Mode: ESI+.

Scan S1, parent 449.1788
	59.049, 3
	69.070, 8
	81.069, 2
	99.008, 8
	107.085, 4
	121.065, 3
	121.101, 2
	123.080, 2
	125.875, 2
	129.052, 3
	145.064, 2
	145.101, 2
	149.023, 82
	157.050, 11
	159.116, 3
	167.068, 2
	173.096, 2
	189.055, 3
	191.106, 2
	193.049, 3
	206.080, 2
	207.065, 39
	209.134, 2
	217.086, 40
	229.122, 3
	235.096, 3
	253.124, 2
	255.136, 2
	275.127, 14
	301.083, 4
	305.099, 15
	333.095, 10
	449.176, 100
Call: Low-mass fragments fit 157.050 C7H9O4+, 99.008 C4H3O3+, 69.070 C5H9+. Formula: undetermined. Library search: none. Retention 14.5 min.

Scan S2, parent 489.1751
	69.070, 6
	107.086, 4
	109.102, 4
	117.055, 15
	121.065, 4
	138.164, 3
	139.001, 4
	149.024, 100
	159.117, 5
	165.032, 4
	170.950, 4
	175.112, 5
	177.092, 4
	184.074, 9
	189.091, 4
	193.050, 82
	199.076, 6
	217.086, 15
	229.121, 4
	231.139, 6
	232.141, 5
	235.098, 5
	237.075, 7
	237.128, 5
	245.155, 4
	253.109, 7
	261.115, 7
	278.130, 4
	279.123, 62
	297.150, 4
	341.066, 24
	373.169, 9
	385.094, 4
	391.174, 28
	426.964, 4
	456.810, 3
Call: Ion formula probably C25H29O10+. (p = 0.51). Retention 14.5 min.

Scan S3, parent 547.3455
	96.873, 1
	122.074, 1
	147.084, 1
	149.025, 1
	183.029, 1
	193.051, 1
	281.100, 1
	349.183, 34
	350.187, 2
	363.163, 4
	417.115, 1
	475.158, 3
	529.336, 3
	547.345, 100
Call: C26H52NaO10+; most likely C26H52O10 as [M+Na]+. No structure assigned. (p = 0.71). Retention 14.6 min.

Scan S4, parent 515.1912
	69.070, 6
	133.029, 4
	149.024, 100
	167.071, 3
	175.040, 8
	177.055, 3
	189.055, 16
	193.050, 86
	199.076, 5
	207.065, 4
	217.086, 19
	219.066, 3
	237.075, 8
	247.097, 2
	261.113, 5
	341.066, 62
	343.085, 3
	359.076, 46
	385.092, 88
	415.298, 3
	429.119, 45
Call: Ion formula probably C27H31O10+. (p = 0.55). Retention 14.6 min.

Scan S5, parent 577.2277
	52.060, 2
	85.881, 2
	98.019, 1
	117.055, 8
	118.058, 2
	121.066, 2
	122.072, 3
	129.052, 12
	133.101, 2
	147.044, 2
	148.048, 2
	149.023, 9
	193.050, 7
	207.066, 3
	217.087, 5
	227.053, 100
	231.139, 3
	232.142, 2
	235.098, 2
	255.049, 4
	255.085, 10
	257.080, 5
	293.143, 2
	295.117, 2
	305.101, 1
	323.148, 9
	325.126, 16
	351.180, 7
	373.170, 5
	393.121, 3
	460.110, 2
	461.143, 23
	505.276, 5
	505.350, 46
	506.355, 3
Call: C27H38NaO12+; most likely C27H38O12 as [M+Na]+. No structure assigned. This scan alone may not settle the call. (p = 0.79). Retention 14.6 min.

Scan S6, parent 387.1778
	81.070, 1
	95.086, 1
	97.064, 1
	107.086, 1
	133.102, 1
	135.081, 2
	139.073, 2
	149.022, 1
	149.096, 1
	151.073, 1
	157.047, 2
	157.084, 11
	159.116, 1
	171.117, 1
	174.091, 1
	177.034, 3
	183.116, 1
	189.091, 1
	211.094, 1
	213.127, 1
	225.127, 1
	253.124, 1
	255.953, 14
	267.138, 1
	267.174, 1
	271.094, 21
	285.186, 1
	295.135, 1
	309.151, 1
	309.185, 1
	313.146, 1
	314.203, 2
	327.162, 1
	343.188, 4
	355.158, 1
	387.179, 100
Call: Neutral losses: CO2 to 343.188. Ion formula probably C20H28NaO6+. (p = 0.68). Retention 14.7 min.

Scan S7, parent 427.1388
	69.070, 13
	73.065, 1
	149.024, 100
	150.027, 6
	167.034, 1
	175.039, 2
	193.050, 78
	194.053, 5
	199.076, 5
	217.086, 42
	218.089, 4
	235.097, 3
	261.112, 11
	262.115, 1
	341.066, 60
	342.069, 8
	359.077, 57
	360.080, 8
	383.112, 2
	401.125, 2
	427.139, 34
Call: Neutral losses: C5H8 to 359.077. C23H23O8+; most likely C23H22O8 as [M+H]+. No structure assigned. (p = 0.82). Retention 14.8 min.

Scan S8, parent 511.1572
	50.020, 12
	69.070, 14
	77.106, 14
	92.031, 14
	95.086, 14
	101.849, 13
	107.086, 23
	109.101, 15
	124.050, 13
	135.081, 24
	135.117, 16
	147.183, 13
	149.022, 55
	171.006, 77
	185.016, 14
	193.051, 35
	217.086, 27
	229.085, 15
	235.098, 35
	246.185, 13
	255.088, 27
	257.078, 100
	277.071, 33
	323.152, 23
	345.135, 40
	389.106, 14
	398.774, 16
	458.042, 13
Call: Ion formula probably C25H28NaO10+. (p = 0.73). Retention 14.9 min.

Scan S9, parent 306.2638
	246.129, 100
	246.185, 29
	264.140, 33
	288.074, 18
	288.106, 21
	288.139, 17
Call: Ion formula probably C16H36NO4+. This scan alone may not settle the call. Retention 14.9 min.

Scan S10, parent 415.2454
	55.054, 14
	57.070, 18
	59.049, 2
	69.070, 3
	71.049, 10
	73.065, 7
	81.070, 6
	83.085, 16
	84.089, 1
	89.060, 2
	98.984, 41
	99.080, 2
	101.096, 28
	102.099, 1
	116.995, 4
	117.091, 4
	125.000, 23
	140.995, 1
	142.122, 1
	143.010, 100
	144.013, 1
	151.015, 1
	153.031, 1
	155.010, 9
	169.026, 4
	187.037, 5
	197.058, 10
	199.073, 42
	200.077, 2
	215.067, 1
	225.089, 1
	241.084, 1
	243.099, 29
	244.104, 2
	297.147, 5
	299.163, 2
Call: C18H40O8P+; most likely C18H39O8P as [M+H]+. No structure assigned. (p = 0.99). Retention 14.9 min.
Possible structures for C18H39O8P [M+H]+ (probability): bis(2-butoxyethyl) 2-(3-hydroxybutoxy)ethyl phosphate, CCCCOCCOP(=O)(OCCOCCCC)OCCOCCC(C)O (30%) | bis(2-butoxyethyl) 2-(2-hydroxybutoxy)ethyl phosphate, CCCCOCCOP(=O)(OCCOCCCC)OCCOCC(O)CC (in silico) (6%) | bis(2-butoxyethyl) 2-(4-hydroxybutoxy)ethyl phosphate, CCCCOCCOP(=O)(OCCOCCCC)OCCOCCCCO (5%) | bis(2-butoxyethyl) 2-(1-hydroxybutoxy)ethyl phosphate, CCCCOCCOP(=O)(OCCOCCCC)OCCOC(O)CCC (5%) | none of these (54%)

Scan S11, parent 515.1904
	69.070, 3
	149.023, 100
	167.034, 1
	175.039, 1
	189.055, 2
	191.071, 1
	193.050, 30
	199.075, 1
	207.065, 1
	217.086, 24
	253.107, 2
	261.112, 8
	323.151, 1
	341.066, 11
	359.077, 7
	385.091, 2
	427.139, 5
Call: Ion formula probably C27H31O10+. (p = 0.57). Retention 14.9 min.

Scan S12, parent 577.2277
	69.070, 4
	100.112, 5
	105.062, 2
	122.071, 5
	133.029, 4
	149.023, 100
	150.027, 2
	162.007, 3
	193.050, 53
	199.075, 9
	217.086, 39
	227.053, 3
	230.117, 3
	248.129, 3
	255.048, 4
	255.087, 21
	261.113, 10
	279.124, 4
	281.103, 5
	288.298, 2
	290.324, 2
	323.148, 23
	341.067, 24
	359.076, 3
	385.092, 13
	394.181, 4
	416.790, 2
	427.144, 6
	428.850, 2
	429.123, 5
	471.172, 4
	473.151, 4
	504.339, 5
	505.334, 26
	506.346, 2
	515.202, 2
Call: C29H37O12+; most likely C29H36O12 as [M+H]+. No structure assigned. (p = 0.72). Retention 15.0 min.

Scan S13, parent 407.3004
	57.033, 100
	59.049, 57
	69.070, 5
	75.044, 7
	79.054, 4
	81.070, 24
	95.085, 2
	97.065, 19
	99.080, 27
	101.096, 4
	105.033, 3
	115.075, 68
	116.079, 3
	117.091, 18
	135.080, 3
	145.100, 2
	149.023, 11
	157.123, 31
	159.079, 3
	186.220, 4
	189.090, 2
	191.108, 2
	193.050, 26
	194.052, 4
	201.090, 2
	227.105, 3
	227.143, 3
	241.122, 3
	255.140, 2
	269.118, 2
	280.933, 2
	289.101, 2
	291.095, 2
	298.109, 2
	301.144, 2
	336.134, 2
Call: Tentatively C=CCOCC(C)OCC(C)OCC(C)OCC(C)OCC(C)OCC(C)O (C21H42O7, [M+H]+). Likely class: Organooxygen compounds. (p = 0.54). Retention 15.1 min.
Possible structures for C21H42O7 [M+H]+ (probability): C=CCOCC(C)OCC(C)OCC(C)OCC(C)OCC(C)OCC(C)O (54%) | none of these (46%)

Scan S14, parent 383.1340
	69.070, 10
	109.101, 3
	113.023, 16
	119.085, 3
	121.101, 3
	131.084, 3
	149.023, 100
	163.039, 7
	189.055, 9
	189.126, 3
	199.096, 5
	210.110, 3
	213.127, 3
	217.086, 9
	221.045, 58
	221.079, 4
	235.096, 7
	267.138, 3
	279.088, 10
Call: Ion formula probably C18H23O9+. (p = 0.81). Retention 15.2 min.

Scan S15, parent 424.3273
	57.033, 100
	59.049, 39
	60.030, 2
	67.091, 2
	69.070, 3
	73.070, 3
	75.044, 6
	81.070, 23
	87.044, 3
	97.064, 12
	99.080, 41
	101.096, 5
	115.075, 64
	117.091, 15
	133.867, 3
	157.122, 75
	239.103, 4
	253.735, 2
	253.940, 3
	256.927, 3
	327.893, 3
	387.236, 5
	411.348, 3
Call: Tentatively C=CCOCC(C)OCC(C)OCC(C)OCC(C)OCC(C)OCC(C)O (C21H42O7, [M+NH4]+). Likely class: Organooxygen compounds. (p = 0.62). Retention 15.3 min.
Possible structures for C21H42O7 [M+NH4]+ (probability): C=CCOCC(C)OCC(C)OCC(C)OCC(C)OCC(C)OCC(C)O (62%) | C=CCOC(C)COC(C)COC(C)COC(C)COC(C)COC(C)CO (in silico) (3%) | none of these (35%)

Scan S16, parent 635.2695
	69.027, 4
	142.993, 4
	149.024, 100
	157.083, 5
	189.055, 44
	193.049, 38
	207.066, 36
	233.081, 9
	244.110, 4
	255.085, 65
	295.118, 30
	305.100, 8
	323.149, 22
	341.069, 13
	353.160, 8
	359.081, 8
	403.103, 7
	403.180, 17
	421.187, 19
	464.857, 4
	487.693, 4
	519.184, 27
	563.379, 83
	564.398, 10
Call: C32H43O13+; most likely C32H42O13 as [M+H]+. No structure assigned. This ion alone may not settle the call. (p = 0.76). Retention 15.4 min.

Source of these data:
Source given for the study: environmental samples
Instrument: Q Exactive
Preparation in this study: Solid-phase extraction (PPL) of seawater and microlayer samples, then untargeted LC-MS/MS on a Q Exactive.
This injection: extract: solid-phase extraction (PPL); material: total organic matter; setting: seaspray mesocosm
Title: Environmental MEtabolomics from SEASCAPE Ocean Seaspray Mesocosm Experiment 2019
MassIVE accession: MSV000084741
